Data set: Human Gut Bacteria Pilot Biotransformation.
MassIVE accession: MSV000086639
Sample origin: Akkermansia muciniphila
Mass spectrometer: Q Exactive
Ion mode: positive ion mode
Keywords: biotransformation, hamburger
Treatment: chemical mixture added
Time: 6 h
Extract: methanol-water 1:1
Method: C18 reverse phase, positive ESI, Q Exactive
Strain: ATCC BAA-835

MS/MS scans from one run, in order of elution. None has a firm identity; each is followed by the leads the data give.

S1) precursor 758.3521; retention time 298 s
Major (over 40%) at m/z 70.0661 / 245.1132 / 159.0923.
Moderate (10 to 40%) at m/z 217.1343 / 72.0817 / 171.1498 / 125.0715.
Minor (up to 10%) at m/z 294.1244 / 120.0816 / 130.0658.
Tentative composition C34H48N9O11+. A better scan would help confirm this. Estimated probability 0.71.

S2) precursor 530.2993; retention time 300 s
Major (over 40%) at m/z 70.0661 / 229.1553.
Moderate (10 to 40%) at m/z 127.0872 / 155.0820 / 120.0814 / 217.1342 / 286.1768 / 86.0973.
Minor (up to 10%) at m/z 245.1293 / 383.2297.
[M+H]+ of C27H39N5O6; a weak lead is CCC(C)C(NC(=O)C1CCCN1C(=O)CNC(=O)C1CCCN1C(=O)C(N)Cc1ccccc1)C(=O)O or something close to it. Likely class: Polypeptides. Estimated probability 0.53.
Ranked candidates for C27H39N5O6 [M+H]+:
CCC(C)C(NC(=O)C1CCCN1C(=O)CNC(=O)C1CCCN1C(=O)C(N)Cc1ccccc1)C(=O)O, p=40%
CC(C)CC(NC(=O)C1CCCN1C(=O)CNC(=O)C1CCCN1C(=O)C(N)Cc1ccccc1)C(=O)O (in silico), p=4%
something else, p=56%

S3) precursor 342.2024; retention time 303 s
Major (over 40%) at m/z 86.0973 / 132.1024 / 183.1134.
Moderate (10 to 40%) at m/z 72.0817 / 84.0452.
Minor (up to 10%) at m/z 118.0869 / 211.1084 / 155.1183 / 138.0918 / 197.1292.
Likely formula C16H27N3O5 ([M+H]+, ion C16H28N3O5+). Estimated probability 0.83.
Ranked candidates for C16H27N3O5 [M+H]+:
CC(C)CC(NC(=O)C(NC(=O)C1CCC(=O)N1)C(C)C)C(=O)O (in silico), p=9%
CCC(C)C(NC(=O)C(NC(=O)C1CCC(=O)N1)C(C)C)C(=O)O (in silico), p=4%
something else, p=87%

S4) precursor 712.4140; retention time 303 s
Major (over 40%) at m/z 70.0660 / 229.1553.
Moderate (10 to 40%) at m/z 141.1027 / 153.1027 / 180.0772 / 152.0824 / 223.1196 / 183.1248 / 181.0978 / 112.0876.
Small ions: 70.0660 C4H8N+. Possible markers: 70.0660 (proline immonium). Formula: undetermined. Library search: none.

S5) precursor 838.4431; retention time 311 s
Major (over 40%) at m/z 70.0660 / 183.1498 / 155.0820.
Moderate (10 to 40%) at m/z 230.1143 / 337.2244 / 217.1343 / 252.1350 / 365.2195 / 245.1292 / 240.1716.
[M+H]+ of C41H59N9O10; a weak lead is CCC(C)C(NC(=O)C1CCCN1C(=O)CNC(=O)C1CCCN1C(=O)C(Cc1ccccc1)NC(=O)C1CCCN1)C(=O)N1CCCC1C(=O)NC(CC(N)=O)C(=O)O or something close to it. Estimated probability 0.51.
Ranked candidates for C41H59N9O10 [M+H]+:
CCC(C)C(NC(=O)C1CCCN1C(=O)CNC(=O)C1CCCN1C(=O)C(Cc1ccccc1)NC(=O)C1CCCN1)C(=O)N1CCCC1C(=O)NC(CC(N)=O)C(=O)O, p=42%
CC(C)CC(NC(=O)C1CCCN1C(=O)CNC(=O)C1CCCN1C(=O)C(Cc1ccccc1)NC(=O)C1CCCN1)C(=O)N1CCCC1C(=O)NC(CC(N)=O)C(=O)O (in silico), p=3%
something else, p=55%

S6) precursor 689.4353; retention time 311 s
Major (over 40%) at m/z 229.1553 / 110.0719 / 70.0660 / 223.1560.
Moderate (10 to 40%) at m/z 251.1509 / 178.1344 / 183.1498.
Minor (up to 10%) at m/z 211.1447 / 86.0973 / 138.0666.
[M+H]+ of C34H56N8O7; a weak lead is CC(C)CC(NC(=O)C1CCCN1C(=O)C(CC(C)C)NC(=O)C1CCCN1C(=O)C(CC(C)C)NC(=O)C(N)Cc1cnc[nH]1)C(=O)O or something close to it. Estimated probability 0.51.
Ranked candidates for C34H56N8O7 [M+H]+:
CC(C)CC(NC(=O)C1CCCN1C(=O)C(CC(C)C)NC(=O)C1CCCN1C(=O)C(CC(C)C)NC(=O)C(N)Cc1cnc[nH]1)C(=O)O, p=31%
CC(C)CC(N)C(=O)NC(Cc1cnc[nH]1)C(=O)NC(CC(C)C)C(=O)N1CCCC1C(=O)NC(CC(C)C)C(=O)N1CCCC1C(=O)O, p=4%
something else, p=65%

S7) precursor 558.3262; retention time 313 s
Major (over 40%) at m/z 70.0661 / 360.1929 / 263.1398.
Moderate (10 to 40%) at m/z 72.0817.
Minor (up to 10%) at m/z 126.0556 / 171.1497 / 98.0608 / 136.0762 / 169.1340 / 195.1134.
Likely CC(C)C(N)C(=O)NC(C(=O)N1CCCC1C(=O)N1CCCC1C(=O)NC(Cc1ccccc1)C(=O)O)C(C)C or a close isomer (C29H43N5O6, [M+H]+). Estimated probability 0.77.
Ranked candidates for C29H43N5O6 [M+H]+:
CC(C)C(N)C(=O)NC(C(=O)N1CCCC1C(=O)N1CCCC1C(=O)NC(Cc1ccccc1)C(=O)O)C(C)C, p=77%
something else, p=23%

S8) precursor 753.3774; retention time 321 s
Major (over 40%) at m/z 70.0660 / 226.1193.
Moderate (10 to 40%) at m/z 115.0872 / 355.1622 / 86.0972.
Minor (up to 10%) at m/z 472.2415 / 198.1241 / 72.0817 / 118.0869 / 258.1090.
Likely formula C33H52N8O12 ([M+H]+, ion C33H53N8O12+). Estimated probability 0.78.
Ranked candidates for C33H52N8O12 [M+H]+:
CC(C)CC(NC(=O)CNC(=O)C1CCC(=O)N1)C(=O)N1CCCC1C(=O)NC(CCC(N)=O)C(=O)NC(CCC(=O)O)C(=O)NC(C(=O)O)C(C)C (in silico), p=6%
CCC(C)C(NC(=O)CNC(=O)C1CCC(=O)N1)C(=O)N1CCCC1C(=O)NC(CCC(N)=O)C(=O)NC(CCC(=O)O)C(=O)NC(C(=O)O)C(C)C (in silico), p=4%
something else, p=90%
